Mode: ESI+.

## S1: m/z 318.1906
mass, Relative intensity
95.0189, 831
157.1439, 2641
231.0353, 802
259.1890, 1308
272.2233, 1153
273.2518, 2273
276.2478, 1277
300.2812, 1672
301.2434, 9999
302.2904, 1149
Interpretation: Fragments with one fitting formula: 157.1439 C7H17N4+. No formula scored well. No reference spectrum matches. Retention 0.6 min.

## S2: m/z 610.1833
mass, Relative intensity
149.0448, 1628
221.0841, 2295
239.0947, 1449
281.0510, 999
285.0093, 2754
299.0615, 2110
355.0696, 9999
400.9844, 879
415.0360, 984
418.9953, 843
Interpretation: Likely siloxane background ion. (p = 0.95). Retention 2.2 min.

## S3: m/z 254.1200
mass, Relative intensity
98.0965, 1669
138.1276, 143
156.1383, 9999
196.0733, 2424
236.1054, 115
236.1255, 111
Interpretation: Formula candidates: C13H20NO2S+, score 0.72. If right, neutral C13H19NO2S, [M+H]+. If C13H20NO2S+: peaks explained: 156.1383 C9H18NO+, 98.0965 C6H12N+. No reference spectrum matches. Retention 2.9 min.

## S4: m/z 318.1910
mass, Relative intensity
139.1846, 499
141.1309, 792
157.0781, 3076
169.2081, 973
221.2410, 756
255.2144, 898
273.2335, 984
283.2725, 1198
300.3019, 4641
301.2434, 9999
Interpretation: The ion is C15H28NO6+. A better scan would help confirm this. Much of the strong signal is not assigned to this ion. Retention 3.2 min.

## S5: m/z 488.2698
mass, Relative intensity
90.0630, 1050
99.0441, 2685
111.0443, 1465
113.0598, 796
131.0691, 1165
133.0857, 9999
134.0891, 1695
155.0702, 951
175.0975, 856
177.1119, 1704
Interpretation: Best ion formula, uncertain: C20H42NO12+. (p = 0.51). Retention 3.3 min.

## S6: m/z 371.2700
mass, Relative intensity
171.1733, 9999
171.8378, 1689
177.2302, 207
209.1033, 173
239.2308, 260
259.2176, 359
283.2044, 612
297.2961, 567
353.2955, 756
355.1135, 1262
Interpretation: Formula candidates: C23H35N2O2+, score 0.18. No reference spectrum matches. Retention 3.5 min.

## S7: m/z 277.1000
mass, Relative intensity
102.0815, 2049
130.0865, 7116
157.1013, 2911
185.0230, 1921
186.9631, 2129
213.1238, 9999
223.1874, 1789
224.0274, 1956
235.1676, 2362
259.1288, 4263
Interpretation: Fragments with one fitting formula: 157.1013 C12H13+. No formula scored well. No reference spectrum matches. Retention 3.5 min.

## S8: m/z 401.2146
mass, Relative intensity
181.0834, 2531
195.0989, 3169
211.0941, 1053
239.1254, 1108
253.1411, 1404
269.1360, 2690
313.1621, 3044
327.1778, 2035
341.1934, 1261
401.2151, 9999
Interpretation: Precursor loses C2H4O2 to 341.1934. Best ion formula, uncertain: C18H34NaO8+. (p = 0.66). Retention 4.4 min.

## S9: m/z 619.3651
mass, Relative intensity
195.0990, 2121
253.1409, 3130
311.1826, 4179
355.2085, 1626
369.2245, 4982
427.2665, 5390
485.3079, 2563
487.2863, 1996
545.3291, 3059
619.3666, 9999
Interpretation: No formula scored well. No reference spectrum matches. Retention 5.7 min.

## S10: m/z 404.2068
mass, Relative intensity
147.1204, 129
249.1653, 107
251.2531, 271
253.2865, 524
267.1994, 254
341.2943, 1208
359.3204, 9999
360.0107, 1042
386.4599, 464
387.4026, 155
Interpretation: The ion is C22H30NO6+. A better scan would help confirm this. Much of the strong signal is not assigned to this ion. Retention 6.2 min.

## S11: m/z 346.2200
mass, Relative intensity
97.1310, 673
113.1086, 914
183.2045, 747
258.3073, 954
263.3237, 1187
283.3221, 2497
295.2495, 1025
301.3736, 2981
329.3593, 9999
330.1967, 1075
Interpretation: Best ion formula, uncertain: C17H32NO6+. A better scan would help confirm this. Much of the strong signal is not assigned to this ion. Retention 6.7 min.

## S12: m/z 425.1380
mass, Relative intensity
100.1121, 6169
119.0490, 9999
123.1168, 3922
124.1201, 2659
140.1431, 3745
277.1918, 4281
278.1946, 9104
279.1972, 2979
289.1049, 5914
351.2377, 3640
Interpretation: Fragments with one fitting formula: 140.1431 C9H18N+, 123.1168 C9H15+, 100.1121 C6H14N+. No formula scored well. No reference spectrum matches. Retention 7.4 min.

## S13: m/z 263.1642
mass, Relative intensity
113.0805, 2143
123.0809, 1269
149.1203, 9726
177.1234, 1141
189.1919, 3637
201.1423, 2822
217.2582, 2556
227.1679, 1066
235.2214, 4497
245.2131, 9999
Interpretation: The ion is C16H23O3+. A better scan would help confirm this. Much of the strong signal is not assigned to this ion. Retention 7.5 min.

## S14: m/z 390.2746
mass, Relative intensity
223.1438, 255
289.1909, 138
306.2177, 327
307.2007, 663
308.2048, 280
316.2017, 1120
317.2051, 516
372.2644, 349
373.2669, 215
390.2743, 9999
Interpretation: Precursor loses H2O to 372.2644. Fragment formulas: 372.2644 C22H34N3O2+, 316.2017 C18H26N3O2+, 307.2007 C17H27N2O3+, 306.2177 C17H28N3O2+. Best ion formula, uncertain: C22H36N3O3+. (p = 0.65). Retention 7.6 min.

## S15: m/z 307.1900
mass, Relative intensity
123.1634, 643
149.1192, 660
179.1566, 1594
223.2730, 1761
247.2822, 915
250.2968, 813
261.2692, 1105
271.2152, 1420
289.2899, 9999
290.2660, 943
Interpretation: Best ion formula, uncertain: C18H27O4+. A better scan would help confirm this. Much of the strong signal is not assigned to this ion. Retention 7.7 min.

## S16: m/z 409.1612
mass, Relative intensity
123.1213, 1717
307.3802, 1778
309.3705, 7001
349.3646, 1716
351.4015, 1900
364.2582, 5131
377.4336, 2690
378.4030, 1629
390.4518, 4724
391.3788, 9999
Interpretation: Best ion formula, uncertain: C22H26NaO6+. Much of the strong signal is not assigned to this ion. Retention 7.9 min.

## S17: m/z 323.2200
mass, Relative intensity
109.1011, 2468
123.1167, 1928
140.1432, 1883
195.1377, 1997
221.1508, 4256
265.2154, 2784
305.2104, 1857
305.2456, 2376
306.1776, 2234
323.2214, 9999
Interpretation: Precursor loses H2O to 305.2104. Best ion formula, uncertain: C19H31O4+. This spectrum alone may not be enough to confirm it. (p = 0.72). Retention 9.5 min.

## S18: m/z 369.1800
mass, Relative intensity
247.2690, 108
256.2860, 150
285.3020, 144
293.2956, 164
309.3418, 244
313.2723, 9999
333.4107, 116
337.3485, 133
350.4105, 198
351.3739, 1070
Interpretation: Best ion formula, uncertain: C21H25N2O4+. Much of the strong signal is not assigned to this ion. Retention 11.3 min.

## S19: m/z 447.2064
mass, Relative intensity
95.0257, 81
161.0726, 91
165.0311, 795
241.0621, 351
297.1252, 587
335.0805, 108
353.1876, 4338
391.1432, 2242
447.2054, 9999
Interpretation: Precursor loses C4H8 to 391.1432. Formula candidates: C21H37O6P2+, score 0.08. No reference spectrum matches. Retention 11.5 min.

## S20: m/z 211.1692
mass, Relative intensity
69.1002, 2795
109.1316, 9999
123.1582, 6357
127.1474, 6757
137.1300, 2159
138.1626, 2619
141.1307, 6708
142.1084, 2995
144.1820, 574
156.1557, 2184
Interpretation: Best ion formula, uncertain: C13H23O2+. Much of the strong signal is not assigned to this ion. Retention 11.6 min.

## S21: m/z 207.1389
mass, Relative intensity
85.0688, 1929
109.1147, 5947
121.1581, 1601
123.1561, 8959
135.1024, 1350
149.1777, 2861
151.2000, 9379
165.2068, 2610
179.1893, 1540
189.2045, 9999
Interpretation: Best ion formula, uncertain: C13H19O2+. A better scan would help confirm this. Much of the strong signal is not assigned to this ion. Retention 11.9 min.

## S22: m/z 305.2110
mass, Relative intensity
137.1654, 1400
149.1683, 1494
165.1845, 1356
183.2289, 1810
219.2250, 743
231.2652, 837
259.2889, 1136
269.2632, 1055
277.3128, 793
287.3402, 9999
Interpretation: The ion is C19H29O3+. A better scan would help confirm this. Much of the strong signal is not assigned to this ion. Retention 12.1 min.

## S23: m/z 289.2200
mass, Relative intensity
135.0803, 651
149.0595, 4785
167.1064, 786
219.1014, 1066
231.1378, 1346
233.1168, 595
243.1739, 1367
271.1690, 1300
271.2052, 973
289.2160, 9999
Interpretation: No formula scored well. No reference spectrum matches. Retention 12.3 min.

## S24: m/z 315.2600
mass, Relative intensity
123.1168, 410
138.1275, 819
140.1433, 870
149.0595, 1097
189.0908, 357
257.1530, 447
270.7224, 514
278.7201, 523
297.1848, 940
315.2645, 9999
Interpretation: No formula scored well. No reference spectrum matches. Retention 12.7 min.

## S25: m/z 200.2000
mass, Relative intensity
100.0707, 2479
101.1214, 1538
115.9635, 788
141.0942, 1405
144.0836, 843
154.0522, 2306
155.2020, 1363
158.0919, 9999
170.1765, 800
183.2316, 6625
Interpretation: Best ion formula, uncertain: C12H26NO+. Much of the strong signal is not assigned to this ion. Retention 13.1 min.

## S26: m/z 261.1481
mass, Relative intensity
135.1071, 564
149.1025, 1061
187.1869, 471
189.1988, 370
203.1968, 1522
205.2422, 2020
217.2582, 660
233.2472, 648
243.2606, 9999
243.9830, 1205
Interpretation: Best ion formula, uncertain: C16H21O3+. A better scan would help confirm this. Much of the strong signal is not assigned to this ion. Retention 13.3 min.

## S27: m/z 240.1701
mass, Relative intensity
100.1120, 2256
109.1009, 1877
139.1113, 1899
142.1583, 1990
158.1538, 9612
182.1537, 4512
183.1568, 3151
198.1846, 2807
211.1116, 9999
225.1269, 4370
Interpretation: Fragments with one fitting formula: 142.1583 C9H20N+, 109.1009 C8H13+, 100.1120 C6H14N+. No formula scored well. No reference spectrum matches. Retention 16.0 min.

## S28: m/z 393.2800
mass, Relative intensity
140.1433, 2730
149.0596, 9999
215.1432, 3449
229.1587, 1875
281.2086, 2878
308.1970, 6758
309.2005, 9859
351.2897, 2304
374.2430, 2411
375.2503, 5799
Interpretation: Fragments with one fitting formula: 140.1433 C9H18N+. No formula scored well. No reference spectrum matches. Retention 16.0 min.

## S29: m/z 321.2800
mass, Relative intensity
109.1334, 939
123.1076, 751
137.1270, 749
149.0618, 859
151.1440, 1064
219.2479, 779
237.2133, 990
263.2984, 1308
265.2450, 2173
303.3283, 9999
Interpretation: Best ion formula, uncertain: C21H37O2+. A better scan would help confirm this. Much of the strong signal is not assigned to this ion. Retention 18.4 min.

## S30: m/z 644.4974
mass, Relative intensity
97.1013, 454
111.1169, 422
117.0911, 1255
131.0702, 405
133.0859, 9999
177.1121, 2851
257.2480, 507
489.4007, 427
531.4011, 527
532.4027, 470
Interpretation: Main product ions: 177.1121 C8H17O4+, 133.0859 C6H13O3+. Tentatively CCCCCCCCCCCCOCCOCCOCCOCCOCCOCCOCCOCCOCCOCCO or a related isomer (C32H66O11, [M+NH4]+). (p = 0.69). Retention 18.5 min.
Structure candidates for C32H66O11 [M+NH4]+, most likely first: CCCCCCCCCCCCOCCOCCOCCOCCOCCOCCOCCOCCOCCOCCO 69%; none of these 31%

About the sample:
Organism: Homo sapiens
Instrument: LTQ Orbitrap Velos
Treatment: mock infection
Method: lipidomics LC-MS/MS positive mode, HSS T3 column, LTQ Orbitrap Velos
Time: 24 h
Material: primary human airway epithelial cells
Study: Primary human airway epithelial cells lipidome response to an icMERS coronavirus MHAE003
